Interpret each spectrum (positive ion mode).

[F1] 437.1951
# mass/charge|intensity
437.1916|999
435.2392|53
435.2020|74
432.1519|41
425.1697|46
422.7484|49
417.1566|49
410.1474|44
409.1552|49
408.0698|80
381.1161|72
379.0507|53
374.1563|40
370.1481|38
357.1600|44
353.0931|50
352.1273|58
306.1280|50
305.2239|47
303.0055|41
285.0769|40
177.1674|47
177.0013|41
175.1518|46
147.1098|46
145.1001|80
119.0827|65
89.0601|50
Tentative composition C24H30NaO6+. This scan alone may not settle the call. Eluted at 5.2 min.

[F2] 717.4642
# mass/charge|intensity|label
717.4650|164|C34H69O15+ (precursor)
414.2655|17|
392.2891|15|
391.2792|30|
373.2656|18|
355.2668|16|
325.1609|31|
309.1916|18|
303.2141|31|
265.1613|16|
265.1365|17|
259.1863|17|
253.0752|20|
221.1411|17|
215.1653|21|
181.1049|19|
177.1124|40|C8H17O4+ (*CCOCCOCCOCCO)
173.1457|34|
172.1404|73|
171.1373|999|C10H19O2+ (*CCOC(=O)CCCCCCC)
145.1015|15|
134.0876|27|
133.0862|90|C6H13O3+ (*CCOCCOCCO)
131.0678|17|
117.0909|27|
109.1042|15|
107.0730|15|
89.0593|104|C4H9O2+ (*CCOCCO)
Likely CCCCCCCC(=O)OCCOCCOCCOCCOCCOCCOCCOCCOCCOCCOCCOCCOCCO (C34H68O15, [M+H]+). Class: Fatty Acyls. Eluted at 5.0 min.
Structure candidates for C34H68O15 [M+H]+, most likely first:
CCCCCCCC(=O)OCCOCCOCCOCCOCCOCCOCCOCCOCCOCCOCCOCCOCCO: 72%
other: 28%

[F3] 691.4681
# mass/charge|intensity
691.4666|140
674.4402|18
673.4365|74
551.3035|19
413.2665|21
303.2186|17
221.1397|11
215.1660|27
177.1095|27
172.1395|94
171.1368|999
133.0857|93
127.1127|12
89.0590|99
[M+NH4]+ of C32H64O14; best candidate, uncertain: CCCCCCCC(=O)OCCOCCOCCOCCOCCOCCOCCOCCOCCOCCOCCOCCO. Class: Fatty Acyls. The selected precursor is its M+1 isotope peak. Eluted at 5.0 min.

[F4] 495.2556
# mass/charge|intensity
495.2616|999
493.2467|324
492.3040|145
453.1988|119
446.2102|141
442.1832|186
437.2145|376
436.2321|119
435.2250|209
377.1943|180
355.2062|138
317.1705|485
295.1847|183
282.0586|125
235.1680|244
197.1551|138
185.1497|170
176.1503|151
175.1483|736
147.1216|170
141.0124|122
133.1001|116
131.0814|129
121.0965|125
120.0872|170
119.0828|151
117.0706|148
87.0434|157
Small ions: 133.1001 C10H13+, 121.0965 C4H13N2O2+, 117.0706 C9H9+, 87.0434 C4H7O2+. Eluted at 5.3 min.

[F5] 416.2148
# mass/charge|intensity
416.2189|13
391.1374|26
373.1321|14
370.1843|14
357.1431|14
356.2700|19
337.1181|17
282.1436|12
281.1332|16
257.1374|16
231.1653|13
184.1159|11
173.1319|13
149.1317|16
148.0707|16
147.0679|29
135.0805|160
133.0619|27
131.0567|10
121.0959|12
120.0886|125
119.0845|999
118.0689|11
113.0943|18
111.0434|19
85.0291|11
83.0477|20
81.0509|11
Small ions: 135.0805 C9H11O+, 119.0845 C9H11+. Eluted at 5.2 min.

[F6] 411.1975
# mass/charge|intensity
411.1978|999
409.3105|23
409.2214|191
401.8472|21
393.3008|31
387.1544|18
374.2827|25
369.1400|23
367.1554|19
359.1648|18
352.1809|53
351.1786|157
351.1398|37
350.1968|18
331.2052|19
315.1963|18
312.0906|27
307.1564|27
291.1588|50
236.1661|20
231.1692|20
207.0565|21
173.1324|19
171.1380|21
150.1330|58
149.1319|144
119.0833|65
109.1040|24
Tentative composition C19H32NaO8+. This scan alone may not settle the call. Eluted at 5.2 min.

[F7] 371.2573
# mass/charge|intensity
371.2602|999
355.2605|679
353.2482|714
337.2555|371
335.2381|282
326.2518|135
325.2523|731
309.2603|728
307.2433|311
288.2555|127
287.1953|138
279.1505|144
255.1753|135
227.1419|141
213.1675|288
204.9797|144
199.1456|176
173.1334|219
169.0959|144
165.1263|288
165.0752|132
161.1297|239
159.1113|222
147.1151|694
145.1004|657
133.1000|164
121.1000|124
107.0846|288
Precursor loses CH2O2 to 325.2523. Small ions: 145.1004 C11H13+, 107.0846 C8H11+. Eluted at 5.1 min.

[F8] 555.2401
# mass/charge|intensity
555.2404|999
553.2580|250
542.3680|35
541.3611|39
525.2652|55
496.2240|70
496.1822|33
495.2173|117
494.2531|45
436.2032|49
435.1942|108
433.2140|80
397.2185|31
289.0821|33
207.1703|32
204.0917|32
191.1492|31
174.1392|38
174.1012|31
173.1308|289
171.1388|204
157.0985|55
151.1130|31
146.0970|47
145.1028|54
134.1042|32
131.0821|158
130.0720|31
Tentative composition C25H40NaO12+. This ion alone may not settle the call. Eluted at 5.1 min.

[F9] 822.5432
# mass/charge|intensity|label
822.5436|519|C38H80NO17+ (precursor)
819.5192|17|
806.5043|27|
805.5125|56|C38H77O17+ loss of NH3
447.2385|26|
435.2606|17|
430.2286|11|
429.2394|32|
411.2221|27|
410.2745|10|
391.2862|40|
373.2672|14|
303.2075|12|
265.1715|13|
259.1910|16|
215.1561|31|
177.1110|31|
173.1395|13|
172.1392|88|
171.1372|999|C10H19O2+ (*CCOC(=O)CCCCCCC)
133.0857|107|C6H13O3+ (*CCOCCOCCO)
127.1117|18|
117.0894|13|
90.0632|16|
89.0587|112|C4H9O2+ (*CCOCCO)
87.0438|11|
Likely CCCCCCCC(=O)OCCOCCOCCOCCOCCOCCOCCOCCOCCOCCOCCOCCOCCOCCOCCO (C38H76O17, [M+NH4]+). Eluted at 5.0 min.
Structure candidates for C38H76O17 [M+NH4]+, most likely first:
CCCCCCCC(=O)OCCOCCOCCOCCOCCOCCOCCOCCOCCOCCOCCOCCOCCOCCOCCO: 72%
CCCCC(CC)C(=O)OCCOCCOCCOCCOCCOCCOCCOCCOCCOCCOCCOCCOCCOCCOCCO: 4%
other: 24%

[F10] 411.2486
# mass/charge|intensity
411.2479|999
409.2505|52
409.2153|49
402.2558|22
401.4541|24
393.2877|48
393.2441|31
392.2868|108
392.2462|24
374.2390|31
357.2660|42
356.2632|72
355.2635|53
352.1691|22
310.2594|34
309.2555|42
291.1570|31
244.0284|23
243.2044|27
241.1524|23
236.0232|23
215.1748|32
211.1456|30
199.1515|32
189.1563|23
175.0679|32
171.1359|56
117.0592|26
Tentative composition C24H36NaO4+. This scan alone may not settle the call. Eluted at 5.1 min.

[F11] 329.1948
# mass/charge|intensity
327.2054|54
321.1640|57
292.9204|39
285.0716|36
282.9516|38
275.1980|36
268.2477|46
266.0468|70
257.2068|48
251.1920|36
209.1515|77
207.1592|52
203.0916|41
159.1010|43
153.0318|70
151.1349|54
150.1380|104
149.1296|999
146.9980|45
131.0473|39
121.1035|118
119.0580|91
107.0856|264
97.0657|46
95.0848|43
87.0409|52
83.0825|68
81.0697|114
Tentative composition C17H29O6+. Some main peaks are unassigned, so the spectrum may be mixed. Eluted at 5.2 min.

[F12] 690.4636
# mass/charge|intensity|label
690.4644|985|C32H68NO14+ (precursor)
674.4433|50|
673.4354|141|C32H65O14+ loss of NH3
303.2110|11|
221.1395|16|
215.1648|20|
177.1104|23|
173.1436|12|
172.1407|111|
171.1370|999|C10H19O2+ (*CCOC(=O)CCCCCCC)
133.0846|76|
127.1114|10|
89.0585|64|C4H9O2+ (*CCOCCO)
Likely CCCCCCCC(=O)OCCOCCOCCOCCOCCOCCOCCOCCOCCOCCOCCOCCO (C32H64O14, [M+NH4]+). Class: Fatty Acyls. Eluted at 5.0 min.
Structure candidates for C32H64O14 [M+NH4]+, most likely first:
CCCCCCCC(=O)OCCOCCOCCOCCOCCOCCOCCOCCOCCOCCOCCOCCO: 78%
other: 22%

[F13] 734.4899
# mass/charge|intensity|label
734.4893|635|C34H72NO15+ (precursor)
718.4612|20|
717.4652|52|C34H69O15+ loss of NH3
343.1329|36|
303.2113|11|
215.1613|36|
177.1107|36|
172.1400|98|
171.1372|999|C10H19O2+ (*CCOC(=O)CCCCCCC)
133.0846|60|C6H13O3+ (*CCOCCOCCO)
131.0693|16|
89.0593|62|C4H9O2+ (*CCOCCO)
87.0444|11|
Likely CCCCCCCC(=O)OCCOCCOCCOCCOCCOCCOCCOCCOCCOCCOCCOCCOCCO (C34H68O15, [M+NH4]+). Class: Fatty Acyls. Eluted at 5.0 min.
Structure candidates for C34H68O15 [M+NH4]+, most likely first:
CCCCCCCC(=O)OCCOCCOCCOCCOCCOCCOCCOCCOCCOCCOCCOCCOCCO: 74%
CCCCC(CC)C(=O)OCCOCCOCCOCCOCCOCCOCCOCCOCCOCCOCCOCCOCCO: 4%
other: 22%

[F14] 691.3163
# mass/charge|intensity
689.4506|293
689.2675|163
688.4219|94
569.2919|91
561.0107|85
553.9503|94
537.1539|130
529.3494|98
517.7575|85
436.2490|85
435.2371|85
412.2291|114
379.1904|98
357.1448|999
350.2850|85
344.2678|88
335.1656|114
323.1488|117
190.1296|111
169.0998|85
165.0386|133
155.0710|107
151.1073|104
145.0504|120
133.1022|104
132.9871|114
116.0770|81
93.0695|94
Small ions: 155.0710 C8H11O3+, 151.1073 C5H15N2O3+, 93.0695 C7H9+. Eluted at 5.3 min.

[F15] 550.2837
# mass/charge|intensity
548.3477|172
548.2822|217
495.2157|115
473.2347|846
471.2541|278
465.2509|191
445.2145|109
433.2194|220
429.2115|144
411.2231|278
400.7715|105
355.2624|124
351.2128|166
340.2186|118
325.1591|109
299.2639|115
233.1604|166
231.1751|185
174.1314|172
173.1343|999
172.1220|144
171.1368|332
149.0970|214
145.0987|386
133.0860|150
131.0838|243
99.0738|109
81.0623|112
Tentative composition C25H44NO12+. This scan alone may not settle the call. Some main peaks are unassigned, so the spectrum may be mixed. Eluted at 5.1 min.

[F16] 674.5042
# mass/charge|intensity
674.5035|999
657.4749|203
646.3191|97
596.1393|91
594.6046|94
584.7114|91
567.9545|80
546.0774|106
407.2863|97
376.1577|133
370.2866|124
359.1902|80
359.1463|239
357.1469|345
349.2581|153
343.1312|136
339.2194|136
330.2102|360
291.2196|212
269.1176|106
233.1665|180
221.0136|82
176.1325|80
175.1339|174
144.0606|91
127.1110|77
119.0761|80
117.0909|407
Composition C33H72NO12+; not identified further. This scan alone may not settle the call. Eluted at 5.3 min.

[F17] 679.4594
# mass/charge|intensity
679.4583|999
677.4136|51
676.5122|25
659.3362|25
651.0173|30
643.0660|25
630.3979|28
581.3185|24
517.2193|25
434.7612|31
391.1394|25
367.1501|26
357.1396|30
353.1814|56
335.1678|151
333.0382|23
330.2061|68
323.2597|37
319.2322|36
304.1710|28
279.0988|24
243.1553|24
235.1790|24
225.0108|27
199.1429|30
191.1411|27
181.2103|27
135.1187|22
Composition C33H68NaO12+; not identified further. This ion alone may not settle the call. Eluted at 5.3 min.

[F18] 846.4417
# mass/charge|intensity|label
842.4903|88|
735.6332|69|
666.3796|65|C42H52NO6+
563.9380|76|
548.2943|76|
533.6960|72|
509.1729|71|
437.1909|711|C33H25O+
434.2614|65|
433.2448|155|
432.3157|67|
432.2339|210|
416.2141|410|
415.2111|999|C24H31O6+
415.0432|86|
367.1025|65|C17H19O9+
353.1947|63|C19H29O6+
313.1456|71|
281.1349|202|
205.0864|74|C12H13O3+
195.1343|67|
147.0613|90|
135.0798|157|C9H11O+
133.0644|71|C9H9O+
129.0542|104|C6H9O3+
127.0378|114|C6H7O3+
120.0857|143|
119.0831|835|
Tentative composition C48H64NO12+. This ion alone may not settle the call. Eluted at 5.2 min.

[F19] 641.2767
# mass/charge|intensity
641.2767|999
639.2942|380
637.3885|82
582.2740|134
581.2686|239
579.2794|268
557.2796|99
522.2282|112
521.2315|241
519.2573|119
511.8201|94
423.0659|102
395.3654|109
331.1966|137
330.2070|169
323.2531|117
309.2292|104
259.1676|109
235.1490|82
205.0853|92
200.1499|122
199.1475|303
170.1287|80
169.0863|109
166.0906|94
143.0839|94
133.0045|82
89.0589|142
Small ions: 89.0589 C4H9O2+. Possible markers: 89.0589 (polyethylene glycol unit). Eluted at 5.3 min.

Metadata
Species: Homo sapiens
Acquired on: maXis
Study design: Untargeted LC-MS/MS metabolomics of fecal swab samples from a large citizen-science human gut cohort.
Material: feces
Extract: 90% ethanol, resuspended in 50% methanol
Clinical group: healthy
Dataset: AmericanGut3K dataset
MassIVE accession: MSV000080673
